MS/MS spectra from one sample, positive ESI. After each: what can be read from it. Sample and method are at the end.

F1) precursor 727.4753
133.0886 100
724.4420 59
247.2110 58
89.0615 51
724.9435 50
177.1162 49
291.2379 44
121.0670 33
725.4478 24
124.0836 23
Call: Low-mass fragments fit 89.0615 C4H9O2+. No confident formula. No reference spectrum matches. It comes off at 6.9 min.

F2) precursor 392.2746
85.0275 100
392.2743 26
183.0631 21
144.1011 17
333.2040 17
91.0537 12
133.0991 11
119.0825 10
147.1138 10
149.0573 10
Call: Ion formula probably C21H39NNaO4+. Another ion of the same compound would help confirm this. It comes off at 6.0 min.
Peak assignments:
- 392.2743: C21H39NNaO4+ precursor
- 333.2040: C18H30NaO4+ (C3H9N lost)
- 183.0631: C7H12NaO4+
- 149.0573: C7H10NaO2+
- 144.1011: C7H14NO2+

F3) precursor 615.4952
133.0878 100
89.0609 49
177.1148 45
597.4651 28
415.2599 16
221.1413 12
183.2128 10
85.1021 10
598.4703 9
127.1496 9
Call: Ion formula probably C37H68NaO5+. This spectrum alone may not be enough to confirm it. It comes off at 7.3 min.
Peak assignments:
- 183.2128: C13H27+
- 127.1496: C9H19+
- 85.1021: C6H13+

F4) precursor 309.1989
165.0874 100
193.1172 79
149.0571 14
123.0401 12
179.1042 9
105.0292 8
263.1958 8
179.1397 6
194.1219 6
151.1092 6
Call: Ranked ion formulas (unconfirmed): C13H29N2O6+ (score 0.51, explains 80%). Top candidate: [M+H]+ of C13H28N2O6. Under C13H29N2O6+: fragments: 263.1958 C12H27N2O4+, 193.1172 C7H17N2O4+, 179.1397 C7H19N2O3+, 179.1042 C6H15N2O4+, 165.0874 C5H13N2O4+, 151.1092 C5H15N2O3+, 149.0571 C4H9N2O4+, 123.0401 C2H7N2O4+, 105.0292 C2H5N2O3+. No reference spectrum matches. It comes off at 6.4 min.

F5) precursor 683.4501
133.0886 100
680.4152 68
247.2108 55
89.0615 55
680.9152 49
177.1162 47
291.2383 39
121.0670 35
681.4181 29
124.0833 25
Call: Low-mass fragments fit 89.0615 C4H9O2+. No confident formula. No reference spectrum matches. It comes off at 6.9 min.

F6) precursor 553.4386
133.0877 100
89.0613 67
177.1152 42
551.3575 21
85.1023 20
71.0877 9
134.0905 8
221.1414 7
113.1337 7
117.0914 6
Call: Likely formula C29H60O9 ([M+H]+, ion C29H61O9+). A better scan would help confirm this. It comes off at 7.3 min.
Peak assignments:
- 221.1414: C10H21O5+
- 133.0877: C6H13O3+
- 117.0914: C6H13O2+
- 113.1337: C8H17+
- 89.0613: C4H9O2+
- 85.1023: C6H13+
Possible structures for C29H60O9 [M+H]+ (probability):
- CCCCCCCCCCCCCOCCOCCOCCOCCOCCOCCOCCOCCO, p=0.17
- other, p=0.83

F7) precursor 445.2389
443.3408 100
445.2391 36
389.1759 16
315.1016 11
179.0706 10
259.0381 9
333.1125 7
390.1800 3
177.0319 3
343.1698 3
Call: Ion formula probably C20H39NaO7P+. A better scan would help confirm this. Much of the strong signal is not assigned to this ion. It comes off at 7.5 min.

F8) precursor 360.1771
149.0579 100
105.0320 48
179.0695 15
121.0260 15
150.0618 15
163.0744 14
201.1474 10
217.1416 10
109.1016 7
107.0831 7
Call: Ion formula C20H26NO5+; adduct and structure open. A better scan would help confirm this. Much of the strong signal is not assigned to this ion. It comes off at 6.0 min.

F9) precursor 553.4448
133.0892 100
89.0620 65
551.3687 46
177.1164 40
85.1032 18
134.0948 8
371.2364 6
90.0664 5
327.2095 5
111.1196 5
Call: Ion formula probably C28H61N2O8+. Another ion of the same compound would help confirm this. It comes off at 7.3 min.
Peak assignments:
- 371.2364: C15H35N2O8+
- 327.2095: C13H31N2O7+
- 85.1032: C6H13+

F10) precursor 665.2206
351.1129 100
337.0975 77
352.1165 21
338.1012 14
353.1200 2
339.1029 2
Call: Ranked ion formulas (unconfirmed): C35H37O13+ (score 0.12, explains 93%). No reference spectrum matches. It comes off at 6.4 min.

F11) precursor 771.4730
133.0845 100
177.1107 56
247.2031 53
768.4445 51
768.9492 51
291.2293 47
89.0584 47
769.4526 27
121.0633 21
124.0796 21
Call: Low-mass fragments fit 89.0584 C4H9O2+. No confident formula. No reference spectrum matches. It comes off at 6.9 min.

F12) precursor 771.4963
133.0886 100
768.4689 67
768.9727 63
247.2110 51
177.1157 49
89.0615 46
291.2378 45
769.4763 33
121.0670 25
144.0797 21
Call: Low-mass fragments fit 89.0615 C4H9O2+. No confident formula. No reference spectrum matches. It comes off at 6.9 min.

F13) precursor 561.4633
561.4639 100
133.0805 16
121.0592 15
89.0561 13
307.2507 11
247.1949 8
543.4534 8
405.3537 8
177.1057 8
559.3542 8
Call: Neutral losses: H2O to 543.4534. No confident formula. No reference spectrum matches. It comes off at 6.8 min.

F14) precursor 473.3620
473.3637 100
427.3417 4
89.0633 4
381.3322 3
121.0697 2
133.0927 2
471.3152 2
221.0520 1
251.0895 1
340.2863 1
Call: Ion formula probably C30H49O4+. A better scan would help confirm this. It comes off at 7.1 min.

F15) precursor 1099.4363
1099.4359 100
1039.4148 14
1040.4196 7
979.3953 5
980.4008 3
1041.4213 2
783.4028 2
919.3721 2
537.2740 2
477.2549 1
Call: Neutral losses: C2H4O2 to 1039.4148, C6H12O6 to 919.3721. No confident formula. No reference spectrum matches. It comes off at 6.2 min.

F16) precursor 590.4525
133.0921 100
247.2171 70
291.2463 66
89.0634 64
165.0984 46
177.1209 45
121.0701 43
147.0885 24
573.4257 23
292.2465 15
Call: Neutral losses: NH3 to 573.4257. No confident formula. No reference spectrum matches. It comes off at 7.2 min.

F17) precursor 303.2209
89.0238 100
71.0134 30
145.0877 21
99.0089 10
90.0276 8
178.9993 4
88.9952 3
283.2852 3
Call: Likely formula C16H30O5 ([M+H]+, ion C16H31O5+). A better scan would help confirm this. It comes off at 7.4 min.
Peak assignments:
- 145.0877: C7H13O3+
- 99.0089: C4H3O3+
- 89.0238: C3H5O3+
- 71.0134: C3H3O2+
Possible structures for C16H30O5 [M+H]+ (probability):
- dibutyl 2-butoxybutanedioate, CCCCOC(=O)CC(OCCCC)C(=O)OCCCC, p=0.42
- bis(2-methylpropyl) 2-(2-methylpropoxy)butanedioate, CC(C)COC(=O)CC(OCC(C)C)C(=O)OCC(C)C, p=0.07
- other, p=0.51

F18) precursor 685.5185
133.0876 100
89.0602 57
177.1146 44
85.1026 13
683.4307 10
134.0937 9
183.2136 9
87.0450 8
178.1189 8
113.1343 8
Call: Tentatively CCCCCCCCCCCCCOCCOCCOCCOCCOCCOCCOCCOCCOCCOCCOCCO or a related isomer (C35H72O12, [M+H]+). Likely class: Organooxygen compounds. It comes off at 7.3 min.
Peak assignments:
- 177.1146: C8H17O4+
- 133.0876: C6H13O3+
- 113.1343: C8H17+
- 89.0602: C4H9O2+
- 87.0450: C4H7O2+
- 85.1026: C6H13+
Possible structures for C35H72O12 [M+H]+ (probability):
- CCCCCCCCCCCCCOCCOCCOCCOCCOCCOCCOCCOCCOCCOCCOCCO, p=0.42
- CC(C)CCCCCCCCCCOCCOCCOCCOCCOCCOCCOCCOCCOCCOCCOCCO, p=0.05
- other, p=0.53

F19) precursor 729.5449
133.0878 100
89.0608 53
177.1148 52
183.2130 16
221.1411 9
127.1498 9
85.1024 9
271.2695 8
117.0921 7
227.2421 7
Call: Ion formula probably C37H77O13+. Another ion of the same compound would help confirm this. It comes off at 7.4 min.
Peak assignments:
- 221.1411: C10H21O5+
- 183.2130: C13H27+
- 133.0878: C6H13O3+
- 127.1498: C9H19+
- 117.0921: C6H13O2+
- 89.0608: C4H9O2+
- 85.1024: C6H13+

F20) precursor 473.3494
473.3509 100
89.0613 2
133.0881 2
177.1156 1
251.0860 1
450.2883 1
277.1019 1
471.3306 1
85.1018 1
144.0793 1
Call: Likely formula C24H50O7 ([M+Na]+, ion C24H50NaO7+). A better scan would help confirm this. It comes off at 7.4 min.
Peak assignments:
- 473.3509: C24H50NaO7+ precursor
- 85.1018: C6H13+
Possible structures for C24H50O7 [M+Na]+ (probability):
- Hexaethylene glycol monododecyl ether, CCCCCCCCCCCCOCCOCCOCCOCCOCCOCCO, p=0.33
- other, p=0.67

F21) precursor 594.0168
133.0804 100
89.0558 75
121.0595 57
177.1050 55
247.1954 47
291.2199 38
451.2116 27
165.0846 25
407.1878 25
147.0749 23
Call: Low-mass fragments fit 147.0749 C5H11N2O3+. No confident formula. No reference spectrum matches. It comes off at 6.9 min.

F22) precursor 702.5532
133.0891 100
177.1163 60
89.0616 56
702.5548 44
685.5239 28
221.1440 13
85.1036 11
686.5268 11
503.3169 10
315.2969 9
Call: Neutral losses: NH3 to 685.5239. Low-mass fragments fit 89.0616 C4H9O2+. No confident formula. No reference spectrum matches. It comes off at 7.3 min.

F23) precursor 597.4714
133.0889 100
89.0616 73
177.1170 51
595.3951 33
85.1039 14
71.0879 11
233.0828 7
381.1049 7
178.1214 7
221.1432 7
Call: Low-mass fragments fit 89.0616 C4H9O2+. No confident formula. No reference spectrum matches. It comes off at 7.3 min.

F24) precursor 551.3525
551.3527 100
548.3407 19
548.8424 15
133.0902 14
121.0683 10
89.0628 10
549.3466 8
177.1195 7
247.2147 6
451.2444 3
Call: Ion formula probably C29H52NaO8+. Another ion of the same compound would help confirm this. It comes off at 7.1 min.

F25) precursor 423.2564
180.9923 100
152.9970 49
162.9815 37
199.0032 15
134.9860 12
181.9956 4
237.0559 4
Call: Ion formula probably C20H40O7P+. A better scan would help confirm this. Much of the strong signal is not assigned to this ion. It comes off at 7.5 min.

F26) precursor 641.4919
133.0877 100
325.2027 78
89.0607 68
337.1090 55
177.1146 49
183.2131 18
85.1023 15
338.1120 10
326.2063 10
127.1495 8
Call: Likely formula C33H68O11 ([M+H]+, ion C33H69O11+). Likely class: Organooxygen compounds. A better scan would help confirm this. It comes off at 7.4 min.
Peak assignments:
- 325.2027: C18H29O5+
- 183.2131: C13H27+
- 177.1146: C8H17O4+
- 133.0877: C6H13O3+
- 127.1495: C9H19+
- 89.0607: C4H9O2+
- 85.1023: C6H13+
Possible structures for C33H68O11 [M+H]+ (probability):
- C13-Alcohol-10-ethoxylate, CCCCCCCCCCCCCOCCOCCOCCOCCOCCOCCOCCOCCOCCOCCO, p=0.24
- other, p=0.76

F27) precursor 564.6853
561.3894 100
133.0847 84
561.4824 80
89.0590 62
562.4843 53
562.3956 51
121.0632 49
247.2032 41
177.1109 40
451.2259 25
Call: Low-mass fragments fit 89.0590 C4H9O2+. No confident formula. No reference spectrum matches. It comes off at 6.9 min.

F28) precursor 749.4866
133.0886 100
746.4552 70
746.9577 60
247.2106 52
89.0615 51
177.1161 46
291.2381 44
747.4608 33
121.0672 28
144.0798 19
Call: Low-mass fragments fit 89.0615 C4H9O2+. No confident formula. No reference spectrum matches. It comes off at 6.9 min.

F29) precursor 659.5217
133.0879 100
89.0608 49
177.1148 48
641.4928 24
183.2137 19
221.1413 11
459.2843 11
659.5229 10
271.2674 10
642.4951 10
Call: Ion formula probably C39H72NaO6+. It comes off at 7.4 min.

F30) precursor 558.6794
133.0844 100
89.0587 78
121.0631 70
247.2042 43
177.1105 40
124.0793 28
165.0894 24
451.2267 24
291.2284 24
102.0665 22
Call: Low-mass fragments fit 89.0587 C4H9O2+. No confident formula. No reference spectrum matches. It comes off at 6.9 min.

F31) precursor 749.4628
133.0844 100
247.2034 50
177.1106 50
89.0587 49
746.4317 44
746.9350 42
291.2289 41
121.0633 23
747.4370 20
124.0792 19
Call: Low-mass fragments fit 89.0587 C4H9O2+. No confident formula. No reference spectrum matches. It comes off at 6.9 min.

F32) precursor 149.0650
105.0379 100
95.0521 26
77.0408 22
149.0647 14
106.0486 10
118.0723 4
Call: Low-mass fragments fit 106.0486 C3H8NO3+. Ranked ion formulas (unconfirmed): C6H13O2S+ (score 0.11, explains 59%). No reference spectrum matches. It comes off at 7.0 min.

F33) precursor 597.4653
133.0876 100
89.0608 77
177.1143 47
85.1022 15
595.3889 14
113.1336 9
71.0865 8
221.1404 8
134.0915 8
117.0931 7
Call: Likely formula C31H64O10 ([M+H]+, ion C31H65O10+). Likely class: Organooxygen compounds. A better scan would help confirm this. It comes off at 7.3 min.
Peak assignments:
- 221.1404: C10H21O5+
- 177.1143: C8H17O4+
- 133.0876: C6H13O3+
- 117.0931: C6H13O2+
- 113.1336: C8H17+
- 89.0608: C4H9O2+
- 85.1022: C6H13+
- 71.0865: C5H11+
Possible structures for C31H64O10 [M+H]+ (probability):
- CCCCCCCCCCCCCOCCOCCOCCOCCOCCOCCOCCOCCOCCO, p=0.21
- CC(C)CCCCCCCCCCOCCOCCOCCOCCOCCOCCOCCOCCOCCO, p=0.03
- CCCCCCCCCCC(C)COCCOCCOCCOCCOCCOCCOCCOCCOCCO, p=0.03
- other, p=0.73

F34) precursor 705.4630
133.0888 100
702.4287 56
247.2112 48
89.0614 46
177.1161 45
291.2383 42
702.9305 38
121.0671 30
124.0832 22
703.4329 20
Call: Low-mass fragments fit 89.0614 C4H9O2+. No confident formula. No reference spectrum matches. It comes off at 6.9 min.

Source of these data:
Organism: Homo sapiens
Mass spectrometer: maXis
Preparation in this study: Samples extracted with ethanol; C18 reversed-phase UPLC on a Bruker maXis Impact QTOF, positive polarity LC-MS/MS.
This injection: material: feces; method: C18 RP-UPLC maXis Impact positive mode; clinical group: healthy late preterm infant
